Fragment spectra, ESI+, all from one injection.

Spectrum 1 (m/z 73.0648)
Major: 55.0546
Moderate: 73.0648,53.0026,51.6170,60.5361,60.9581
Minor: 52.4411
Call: C4H9O+; most likely C4H8O as [M+H]+. No structure assigned. tR 9.3 min.
Chance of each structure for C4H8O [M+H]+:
  Tetrahydrofuran, C1CCOC1, p=34%
  Butanone, CCC(C)=O, p=8%
  2-methylpropanal, CC(C)C=O, p=6%
  Cyclobutanol, OC1CCC1, p=3%
  something else, p=49%
Peaks:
  73.0648 precursor
  55.0546 C4H7+

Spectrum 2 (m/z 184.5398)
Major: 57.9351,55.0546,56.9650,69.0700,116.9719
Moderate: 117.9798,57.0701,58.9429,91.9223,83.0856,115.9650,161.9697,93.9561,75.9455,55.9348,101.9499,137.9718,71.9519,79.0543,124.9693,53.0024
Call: Reads as inorganic or metal-containing ion. tR 9.3 min.

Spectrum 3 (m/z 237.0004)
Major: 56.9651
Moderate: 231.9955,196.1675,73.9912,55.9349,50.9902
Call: Likely calcium adduct ion: CaC8H9N2O2S+. tR 9.3 min.

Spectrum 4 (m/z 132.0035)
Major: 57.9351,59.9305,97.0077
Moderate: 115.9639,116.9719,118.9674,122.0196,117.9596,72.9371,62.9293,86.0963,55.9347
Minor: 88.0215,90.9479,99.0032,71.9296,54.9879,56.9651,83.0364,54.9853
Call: Reads as inorganic or metal-containing ion. tR 9.3 min.

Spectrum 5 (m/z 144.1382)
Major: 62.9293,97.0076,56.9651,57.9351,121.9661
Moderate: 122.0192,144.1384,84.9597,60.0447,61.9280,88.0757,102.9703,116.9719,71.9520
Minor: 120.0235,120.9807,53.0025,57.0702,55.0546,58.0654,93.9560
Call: C8H18NO+; most likely C8H17NO as [M+H]+. No structure assigned. Some main peaks are unassigned, so the spectrum may be mixed. tR 9.3 min.

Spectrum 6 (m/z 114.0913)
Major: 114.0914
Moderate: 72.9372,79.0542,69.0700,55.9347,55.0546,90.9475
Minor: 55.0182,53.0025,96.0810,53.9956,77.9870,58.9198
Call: Ion formula C6H12NO+; adduct and structure open. tR 9.3 min.
Peaks:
  114.0914 precursor
  96.0810 C6H10N+
  79.0542 C6H7+
  69.0700 C5H9+
  55.0546 C4H7+
  55.0182 C3H3O+
  53.0025 C3HO+

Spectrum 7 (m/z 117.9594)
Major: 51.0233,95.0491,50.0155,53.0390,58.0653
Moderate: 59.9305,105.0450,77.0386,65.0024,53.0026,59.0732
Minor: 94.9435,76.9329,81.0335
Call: No annotation. tR 9.3 min.

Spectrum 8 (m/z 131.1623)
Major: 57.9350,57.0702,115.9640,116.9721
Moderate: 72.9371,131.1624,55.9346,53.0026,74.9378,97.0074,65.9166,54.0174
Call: Reads as inorganic or metal-containing ion. tR 9.3 min.

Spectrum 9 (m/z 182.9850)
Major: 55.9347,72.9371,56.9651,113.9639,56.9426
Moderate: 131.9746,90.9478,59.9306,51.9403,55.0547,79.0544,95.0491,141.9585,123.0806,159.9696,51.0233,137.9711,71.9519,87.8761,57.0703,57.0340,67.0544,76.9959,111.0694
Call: Reads as inorganic or metal-containing ion. tR 9.3 min.

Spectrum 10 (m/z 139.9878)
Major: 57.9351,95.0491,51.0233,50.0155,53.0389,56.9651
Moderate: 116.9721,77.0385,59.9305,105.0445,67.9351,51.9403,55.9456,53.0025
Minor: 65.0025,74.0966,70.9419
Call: No confident match or formula. tR 9.3 min.

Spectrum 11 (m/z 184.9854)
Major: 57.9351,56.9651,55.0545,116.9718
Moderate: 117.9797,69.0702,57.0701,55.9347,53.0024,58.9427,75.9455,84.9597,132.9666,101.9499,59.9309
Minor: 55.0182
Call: Reads as inorganic or metal-containing ion. tR 9.4 min.

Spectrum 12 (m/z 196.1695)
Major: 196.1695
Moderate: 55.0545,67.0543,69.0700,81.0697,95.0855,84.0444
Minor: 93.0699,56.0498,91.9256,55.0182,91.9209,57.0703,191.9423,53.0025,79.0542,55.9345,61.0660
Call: C12H22NO+; most likely C12H21NO as [M+H]+. No structure assigned. tR 9.4 min.
Chance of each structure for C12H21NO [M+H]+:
  5-[(E)-oct-1-enyl]pyrrolidin-2-one, CCCCCCC=CC1CCC(=O)N1, p=16%
  something else, p=84%
Peaks:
  196.1695 precursor
  95.0855 C7H11+
  93.0699 C7H9+
  84.0444 C4H6NO+
  81.0697 C6H9+
  79.0542 C6H7+
  69.0700 C5H9+
  67.0543 C5H7+
  57.0703 C4H9+
  56.0498 C3H6N+
  55.0545 C4H7+
  55.0182 C3H3O+
  53.0025 C3HO+

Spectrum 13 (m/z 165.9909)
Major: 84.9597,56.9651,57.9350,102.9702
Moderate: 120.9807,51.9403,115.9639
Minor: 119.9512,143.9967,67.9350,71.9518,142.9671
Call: Reads as inorganic or metal-containing ion. tR 9.4 min.

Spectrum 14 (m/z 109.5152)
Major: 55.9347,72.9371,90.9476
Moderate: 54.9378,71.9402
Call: Reads as inorganic or metal-containing ion. tR 9.4 min.

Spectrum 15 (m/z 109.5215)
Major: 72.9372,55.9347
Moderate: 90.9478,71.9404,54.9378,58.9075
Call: Reads as inorganic or metal-containing ion. tR 9.4 min.

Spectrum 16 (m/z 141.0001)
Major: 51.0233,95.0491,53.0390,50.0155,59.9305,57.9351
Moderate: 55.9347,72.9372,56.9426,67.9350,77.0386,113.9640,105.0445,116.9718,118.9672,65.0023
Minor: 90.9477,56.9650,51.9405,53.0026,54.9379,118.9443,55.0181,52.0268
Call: [M+H-H2O]+ of C6H6O3S, probably Benzenesulfonic acid, O=S(=O)(O)c1ccccc1. Some main peaks are unassigned, so the spectrum may be mixed. tR 9.4 min.

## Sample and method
Organism: Homo sapiens
Mass spectrometer: Q Exactive
This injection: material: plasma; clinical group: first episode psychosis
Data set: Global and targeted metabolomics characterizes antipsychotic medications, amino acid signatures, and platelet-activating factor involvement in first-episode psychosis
